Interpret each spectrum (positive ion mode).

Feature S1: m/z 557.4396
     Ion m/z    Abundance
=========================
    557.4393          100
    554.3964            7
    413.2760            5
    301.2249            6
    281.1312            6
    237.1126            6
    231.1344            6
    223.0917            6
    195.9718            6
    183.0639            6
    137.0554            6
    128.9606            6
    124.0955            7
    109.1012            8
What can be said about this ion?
Tentative composition C30H62NaO7+. Another ion of the same compound would help confirm this. RT = 8.3 min

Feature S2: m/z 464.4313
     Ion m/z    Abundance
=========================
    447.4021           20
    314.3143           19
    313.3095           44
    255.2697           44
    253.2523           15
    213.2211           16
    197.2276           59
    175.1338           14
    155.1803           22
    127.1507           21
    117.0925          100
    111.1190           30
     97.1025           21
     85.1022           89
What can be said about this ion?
Composition C26H58NO5+; not identified further. A better scan would help confirm this. RT = 8.4 min

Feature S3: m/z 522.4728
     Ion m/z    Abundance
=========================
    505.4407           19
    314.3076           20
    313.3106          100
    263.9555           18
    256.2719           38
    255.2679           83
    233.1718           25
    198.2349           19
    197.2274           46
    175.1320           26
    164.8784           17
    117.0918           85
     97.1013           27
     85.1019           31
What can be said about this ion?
Low-mass fragments fit 117.0918 C6H13O2+, 97.1013 C7H13+, 85.1019 C6H13+. RT = 8.6 min

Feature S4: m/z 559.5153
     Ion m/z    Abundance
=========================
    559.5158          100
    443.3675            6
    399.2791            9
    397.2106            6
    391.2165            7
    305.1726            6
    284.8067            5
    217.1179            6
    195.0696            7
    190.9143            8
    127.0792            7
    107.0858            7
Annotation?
Tentative composition C34H68N2NaO2+. Another ion of the same compound would help confirm this. RT = 8.6 min

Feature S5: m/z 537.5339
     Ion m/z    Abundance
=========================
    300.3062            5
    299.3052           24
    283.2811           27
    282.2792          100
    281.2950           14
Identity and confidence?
Tentative composition C34H69N2O2+. A better scan would help confirm this. Confidence 0.72. RT = 8.7 min.
Annotated peaks: m/z 281.2950 C18H37N2+ | m/z 282.2792 C18H36NO+ | m/z 299.3052 C18H39N2O+
Chance of each structure for C34H68N2O2 [M+H]+: N-[2-(hexadecanoylamino)ethyl]hexadecanamide, CCCCCCCCCCCCCCCC(=O)NCCNC(=O)CCCCCCCCCCCCCCC, p=25% | 2-hexyl-N-[2-(2-hexyldecanoylamino)ethyl]decanamide, CCCCCCCCC(CCCCCC)C(=O)NCCNC(=O)C(CCCCCC)CCCCCCCC, p=3% | other, p=72%

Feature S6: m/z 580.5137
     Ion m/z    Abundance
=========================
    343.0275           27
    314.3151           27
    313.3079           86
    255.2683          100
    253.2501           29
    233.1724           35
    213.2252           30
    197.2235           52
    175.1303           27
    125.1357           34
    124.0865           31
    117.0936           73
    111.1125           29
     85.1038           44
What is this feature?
Composition C32H70NO7+; not identified further. A better scan would help confirm this. Some main peaks are unassigned, so the spectrum may be mixed. RT = 8.8 min

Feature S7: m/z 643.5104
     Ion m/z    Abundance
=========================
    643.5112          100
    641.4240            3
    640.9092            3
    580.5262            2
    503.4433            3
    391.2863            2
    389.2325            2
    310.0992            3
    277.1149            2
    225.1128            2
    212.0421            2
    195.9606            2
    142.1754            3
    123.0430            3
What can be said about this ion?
Tentative composition C35H72NaO8+. Another ion of the same compound would help confirm this. RT = 8.9 min

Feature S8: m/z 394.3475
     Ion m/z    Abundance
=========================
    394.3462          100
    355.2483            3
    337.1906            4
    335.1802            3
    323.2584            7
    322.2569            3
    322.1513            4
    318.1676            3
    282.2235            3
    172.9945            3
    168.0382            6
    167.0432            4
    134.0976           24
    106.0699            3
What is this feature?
Tentative composition C28H44N+. A better scan would help confirm this. RT = 8.9 min

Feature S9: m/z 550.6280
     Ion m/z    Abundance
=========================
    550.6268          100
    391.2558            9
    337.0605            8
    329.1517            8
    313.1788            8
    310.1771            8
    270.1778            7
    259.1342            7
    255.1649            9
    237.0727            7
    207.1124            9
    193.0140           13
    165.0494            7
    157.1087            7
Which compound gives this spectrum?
Tentative composition C38H80N+. RT = 8.9 min

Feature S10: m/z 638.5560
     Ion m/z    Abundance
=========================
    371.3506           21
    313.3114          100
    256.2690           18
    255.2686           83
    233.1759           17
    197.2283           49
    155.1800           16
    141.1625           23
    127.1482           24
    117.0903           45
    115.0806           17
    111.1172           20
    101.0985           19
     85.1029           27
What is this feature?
Low-mass fragments fit 155.1800 C11H23+, 127.1482 C9H19+, 111.1172 C8H15+. RT = 8.9 min

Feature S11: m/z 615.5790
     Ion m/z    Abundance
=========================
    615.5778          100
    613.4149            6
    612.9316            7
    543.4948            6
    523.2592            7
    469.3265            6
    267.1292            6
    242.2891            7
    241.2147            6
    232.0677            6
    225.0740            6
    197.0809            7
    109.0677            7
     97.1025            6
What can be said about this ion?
Composition C38H76N2NaO2+; not identified further. Another ion of the same compound would help confirm this. RT = 9.0 min

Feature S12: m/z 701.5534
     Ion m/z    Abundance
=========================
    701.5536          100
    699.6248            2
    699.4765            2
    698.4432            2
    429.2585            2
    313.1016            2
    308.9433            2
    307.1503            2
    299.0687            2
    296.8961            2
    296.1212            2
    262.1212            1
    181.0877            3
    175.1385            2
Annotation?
Tentative composition C38H78NaO9+. Another ion of the same compound would help confirm this. RT = 9.1 min

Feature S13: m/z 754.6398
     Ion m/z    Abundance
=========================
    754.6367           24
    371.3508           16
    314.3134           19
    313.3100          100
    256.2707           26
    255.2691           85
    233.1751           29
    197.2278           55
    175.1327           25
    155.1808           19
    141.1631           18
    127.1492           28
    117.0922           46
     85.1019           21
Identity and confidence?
Tentative composition C41H88NO10+. The call may need more than this one scan. Confidence 0.62. RT = 9.3 min.
Annotated peaks: m/z 85.1019 C6H13+ | m/z 127.1492 C9H19+ | m/z 141.1631 C10H21+ | m/z 175.1327 C9H19O3+ | m/z 233.1751 C12H25O4+ | m/z 255.2691 C17H35O+ | m/z 313.3100 C20H41O2+ | m/z 371.3508 C23H47O3+ | m/z 754.6367 C41H88NO10+ precursor
Chance of each structure for C41H84O10 [M+NH4]+: CCCCCCCCCCCCCCOCC(C)OCC(C)OCC(C)OCC(C)OCC(C)OCC(C)OCC(C)OCC(C)OCC(C)O (in silico), p=11% | other, p=89%

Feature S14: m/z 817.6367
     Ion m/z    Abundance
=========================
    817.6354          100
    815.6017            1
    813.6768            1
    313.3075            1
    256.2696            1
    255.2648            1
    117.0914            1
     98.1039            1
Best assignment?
Tentative composition C44H90NaO11+. Another ion of the same compound would help confirm this. RT = 9.5 min

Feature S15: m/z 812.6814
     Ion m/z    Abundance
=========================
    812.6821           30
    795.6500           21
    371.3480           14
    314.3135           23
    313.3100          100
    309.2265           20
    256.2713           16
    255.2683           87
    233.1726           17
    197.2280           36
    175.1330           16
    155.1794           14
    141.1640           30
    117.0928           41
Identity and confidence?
Likely formula C44H90O11 ([M+NH4]+, ion C44H94NO11+). A better scan would help confirm this. Confidence 0.85. RT = 9.5 min.
Annotated peaks: m/z 141.1640 C10H21+ | m/z 155.1794 C11H23+ | m/z 175.1330 C9H19O3+ | m/z 255.2683 C17H35O+ | m/z 309.2265 C15H33O6+ | m/z 313.3100 C20H41O2+ | m/z 812.6821 C44H94NO11+ precursor
Chance of each structure for C44H90O11 [M+NH4]+: CCCCCCCCCCCCOCCOCCOCCOCCOCCOCCOCCOCCOCCOCCOCCCCCCCCCCCC, p=39% | other, p=61%

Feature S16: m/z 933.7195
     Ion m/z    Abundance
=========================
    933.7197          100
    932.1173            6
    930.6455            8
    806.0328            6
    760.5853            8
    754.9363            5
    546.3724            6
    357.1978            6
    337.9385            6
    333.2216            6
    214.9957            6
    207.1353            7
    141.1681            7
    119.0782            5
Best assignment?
Tentative composition C50H102NaO13+. Another ion of the same compound would help confirm this. RT = 9.9 min

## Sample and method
Organism or sample type: Homo sapiens
Instrument: maXis
Preparation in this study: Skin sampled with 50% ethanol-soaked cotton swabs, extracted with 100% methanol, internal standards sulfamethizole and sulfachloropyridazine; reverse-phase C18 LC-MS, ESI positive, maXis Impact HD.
Run details: method: reverse phase C18, ESI positive, maXis Impact HD; extract: methanol 100%; material: axilla skin swab; side: Right; treatment: immunosuppressant therapy after organ transplant; time: lab visit; clinical group: transplant recipients, chronic illness
Title: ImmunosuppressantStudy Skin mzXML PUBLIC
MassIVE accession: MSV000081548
